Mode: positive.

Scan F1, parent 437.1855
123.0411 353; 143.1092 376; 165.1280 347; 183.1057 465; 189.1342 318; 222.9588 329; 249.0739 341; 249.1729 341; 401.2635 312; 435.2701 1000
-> Ion formula probably C24H30NaO6+. This ion alone may not settle the call. RT = 5.3 min

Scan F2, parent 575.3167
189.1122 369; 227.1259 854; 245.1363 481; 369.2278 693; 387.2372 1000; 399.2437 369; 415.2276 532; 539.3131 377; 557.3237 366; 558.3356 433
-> No confident formula. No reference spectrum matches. RT = 5.3 min

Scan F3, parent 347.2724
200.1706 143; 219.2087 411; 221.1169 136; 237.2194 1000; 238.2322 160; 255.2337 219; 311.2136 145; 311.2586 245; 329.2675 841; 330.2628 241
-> Neutral losses: H2O to 329.2675. No confident formula. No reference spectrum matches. RT = 5.4 min

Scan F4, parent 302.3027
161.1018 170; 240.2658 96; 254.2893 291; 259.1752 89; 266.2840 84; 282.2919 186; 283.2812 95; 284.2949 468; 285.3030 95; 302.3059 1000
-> Composition C18H40NO2+; not identified further. RT = 5.6 min

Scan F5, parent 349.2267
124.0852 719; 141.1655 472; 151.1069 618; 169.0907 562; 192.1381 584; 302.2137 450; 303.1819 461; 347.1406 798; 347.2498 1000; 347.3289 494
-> Fragments with one fitting formula: 151.1069 C5H15N2O3+, 141.1655 C10H21+. No confident formula. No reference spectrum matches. RT = 6.4 min

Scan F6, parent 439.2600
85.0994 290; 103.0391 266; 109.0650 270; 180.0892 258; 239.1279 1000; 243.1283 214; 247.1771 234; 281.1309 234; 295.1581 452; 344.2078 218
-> Fragments with one fitting formula: 103.0391 C4H7O3+. Tentative formulas, best first: C23H39N2O4S+ (90% of fragment height). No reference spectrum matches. RT = 6.5 min

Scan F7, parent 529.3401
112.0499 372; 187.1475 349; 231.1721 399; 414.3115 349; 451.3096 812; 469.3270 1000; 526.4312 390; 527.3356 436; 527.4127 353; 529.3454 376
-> Neutral losses: C2H4O2 to 469.3270. No confident formula. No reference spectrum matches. RT = 6.7 min

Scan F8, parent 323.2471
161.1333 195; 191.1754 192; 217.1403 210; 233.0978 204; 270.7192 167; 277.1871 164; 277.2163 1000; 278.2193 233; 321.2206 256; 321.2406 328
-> Fragments with one fitting formula: 161.1333 C12H17+. No confident formula. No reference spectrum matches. RT = 7.2 min

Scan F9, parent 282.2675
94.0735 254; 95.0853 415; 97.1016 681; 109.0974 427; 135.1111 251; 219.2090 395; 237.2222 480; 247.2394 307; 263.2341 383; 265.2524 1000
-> No confident formula. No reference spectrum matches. RT = 7.2 min

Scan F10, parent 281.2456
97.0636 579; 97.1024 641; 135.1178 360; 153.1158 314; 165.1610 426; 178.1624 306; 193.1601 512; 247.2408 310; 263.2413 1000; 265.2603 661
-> Ion formula probably C18H33O2+. Some main peaks are unassigned, so the spectrum may be mixed. RT = 7.3 min

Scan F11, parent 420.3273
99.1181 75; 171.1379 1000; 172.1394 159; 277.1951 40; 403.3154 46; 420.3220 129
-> Fragments with one fitting formula: 99.1181 C7H15+. Tentative formulas, best first: C22H46NO6+ (38% of fragment height). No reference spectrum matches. RT = 7.3 min

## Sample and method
Organism: Mus musculus
Acquired on: maXis
Study design: Mice with atopic dermatitis model samples grouped G1 to G4 were analysed by LC-MS, alongside cultures of Staphylococcus aureus SA113 extracted with different solvents. Blanks and a standard mix were run for quality control.
Preparation in this study: Mouse samples and SA113 culture extracts (EtOAc/CHCl3 or MeOH) analysed by LC-MS on a maXis qTOF instrument.
Group: G2
Dataset: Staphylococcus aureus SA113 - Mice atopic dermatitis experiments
Tags: atopic dermatitis, Staphylococcus aureus
MassIVE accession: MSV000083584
